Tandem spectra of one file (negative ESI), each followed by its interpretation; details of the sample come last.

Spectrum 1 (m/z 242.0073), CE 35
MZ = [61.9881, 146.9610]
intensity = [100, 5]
Ranked ion formulas (unconfirmed): C5H9NO8P-, score 0.91. tR 2.1 min.

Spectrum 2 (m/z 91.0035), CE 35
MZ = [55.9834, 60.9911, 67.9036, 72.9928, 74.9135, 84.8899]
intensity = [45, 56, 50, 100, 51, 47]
Reads as inorganic or metal-containing ion. tR 2.1 min.

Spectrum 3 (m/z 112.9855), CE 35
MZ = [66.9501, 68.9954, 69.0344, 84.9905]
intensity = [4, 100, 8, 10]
annotation = ["", "CF3- (loss of CO2)", "", "CF3O- (loss of CO)"]
[M-H]- of C2HF3O2, probably Trifluoroacetic acid, O=C(O)C(F)(F)F. Likely class: Carboxylic acids and derivatives. tR 2.1 min.
Chance of each structure for C2HF3O2 [M-H]-: Trifluoroacetic acid, O=C(O)C(F)(F)F: 81%; something else: 19%

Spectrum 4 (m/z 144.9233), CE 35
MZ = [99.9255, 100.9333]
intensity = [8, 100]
Reads as inorganic or metal-containing ion. tR 2.1 min.

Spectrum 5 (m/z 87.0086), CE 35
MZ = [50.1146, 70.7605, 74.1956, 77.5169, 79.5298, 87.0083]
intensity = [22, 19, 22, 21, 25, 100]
Tentative composition C3H3O3-. May be an in-source fragment. Some main peaks are unassigned, so the spectrum may be mixed. tR 2.2 min.

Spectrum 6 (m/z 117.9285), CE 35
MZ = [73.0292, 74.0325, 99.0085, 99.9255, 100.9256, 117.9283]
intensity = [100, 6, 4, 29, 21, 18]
Reads as inorganic or metal-containing ion. This scan alone may not settle the call. tR 2.2 min.

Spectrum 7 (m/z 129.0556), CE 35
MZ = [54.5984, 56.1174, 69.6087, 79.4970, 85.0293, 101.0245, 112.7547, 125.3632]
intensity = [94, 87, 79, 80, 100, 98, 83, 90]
The ion is C6H9O3-. This scan alone may not settle the call. tR 2.2 min.

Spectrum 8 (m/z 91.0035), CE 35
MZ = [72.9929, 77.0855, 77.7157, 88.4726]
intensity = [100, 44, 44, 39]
Tentative composition C2H3O4-. This scan alone may not settle the call. tR 2.2 min.

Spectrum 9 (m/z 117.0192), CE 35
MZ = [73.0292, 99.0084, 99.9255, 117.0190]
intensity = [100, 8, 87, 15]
annotation = ["C3H5O2- (loss of CO2)", "C4H3O3- (loss of H2O)", "", "C4H5O4- precursor"]
[M-H]- of C4H6O4, probably Succinic acid, O=C(O)CCC(=O)O. The spectrum may be mixed. tR 2.2 min.
Chance of each structure for C4H6O4 [M-H]-: Succinic acid, O=C(O)CCC(=O)O: 75%; something else: 25%

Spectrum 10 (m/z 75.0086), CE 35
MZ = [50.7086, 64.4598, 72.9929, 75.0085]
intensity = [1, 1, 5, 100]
The ion is C2H3O3-. This scan alone may not settle the call. tR 2.2 min.

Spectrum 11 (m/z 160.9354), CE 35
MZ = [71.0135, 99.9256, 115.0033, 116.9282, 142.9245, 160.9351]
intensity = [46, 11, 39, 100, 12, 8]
Reads as iron adduct ion (FeCH3N3OS-). tR 2.2 min.

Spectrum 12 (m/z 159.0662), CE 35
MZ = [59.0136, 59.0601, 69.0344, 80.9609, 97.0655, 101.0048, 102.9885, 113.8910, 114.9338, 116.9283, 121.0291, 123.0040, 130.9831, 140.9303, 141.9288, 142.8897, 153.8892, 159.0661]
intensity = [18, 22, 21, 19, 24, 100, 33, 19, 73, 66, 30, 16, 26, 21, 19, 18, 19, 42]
The ion is C7H11O4-. This scan alone may not settle the call. Some main peaks are unassigned, so the spectrum may be mixed. tR 2.2 min.

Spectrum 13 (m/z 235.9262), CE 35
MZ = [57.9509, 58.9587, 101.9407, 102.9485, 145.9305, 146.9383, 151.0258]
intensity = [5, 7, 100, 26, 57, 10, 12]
Reads as inorganic or metal-containing ion. tR 2.2 min.

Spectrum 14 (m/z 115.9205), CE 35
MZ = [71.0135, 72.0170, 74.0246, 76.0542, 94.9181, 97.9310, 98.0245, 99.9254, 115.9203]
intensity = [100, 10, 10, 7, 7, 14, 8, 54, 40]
Reads as inorganic or metal-containing ion. tR 2.2 min.

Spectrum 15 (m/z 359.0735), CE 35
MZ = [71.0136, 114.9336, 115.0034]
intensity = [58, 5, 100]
annotation = ["C3H3O2-", "", "C4H3O4-"]
Tentative composition C13H15N2O10-. tR 2.2 min.

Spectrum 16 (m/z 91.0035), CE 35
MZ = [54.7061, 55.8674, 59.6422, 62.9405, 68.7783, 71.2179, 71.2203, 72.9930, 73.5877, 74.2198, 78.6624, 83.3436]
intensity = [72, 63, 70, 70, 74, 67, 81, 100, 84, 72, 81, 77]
Tentative composition C2H3O4-. This scan alone may not settle the call. Some main peaks are unassigned, so the spectrum may be mixed. tR 2.2 min.

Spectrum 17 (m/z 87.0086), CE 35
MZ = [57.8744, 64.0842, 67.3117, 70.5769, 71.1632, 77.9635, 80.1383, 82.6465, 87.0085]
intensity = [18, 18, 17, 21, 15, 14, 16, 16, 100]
Tentative composition C3H3O3-. This ion alone may not settle the call. Some main peaks are unassigned, so the spectrum may be mixed. tR 2.3 min.

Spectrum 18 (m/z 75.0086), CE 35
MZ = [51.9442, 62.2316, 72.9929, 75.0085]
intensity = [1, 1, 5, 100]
The ion is C2H3O3-. This scan alone may not settle the call. tR 2.3 min.

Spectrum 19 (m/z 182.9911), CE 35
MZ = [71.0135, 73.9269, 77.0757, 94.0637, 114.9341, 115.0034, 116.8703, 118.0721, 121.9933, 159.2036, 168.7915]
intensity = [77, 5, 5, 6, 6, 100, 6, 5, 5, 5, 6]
annotation = ["C3H3O2- (loss of C2HNaO4)", "", "", "", "", "C4H3O4- (loss of CHNaO2)", "", "", "", "", ""]
Likely formula C4H4O4 ([M-H+HCOONa]-, ion C5H4NaO6-). This ion alone may not settle the call. tR 2.3 min.

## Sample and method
Source: Homo sapiens
Acquired on: Thermo Fusion Tribrid Orbitrap
Run details: treatment: before FMT-AID; material: colon biopsy; clinical group: ulcerative colitis; chromatography: Reversed phase; ACQUITY UPLC CSH C18 (100 x 1 mm, 1.7 um); factor: Pre-FMT
Dataset: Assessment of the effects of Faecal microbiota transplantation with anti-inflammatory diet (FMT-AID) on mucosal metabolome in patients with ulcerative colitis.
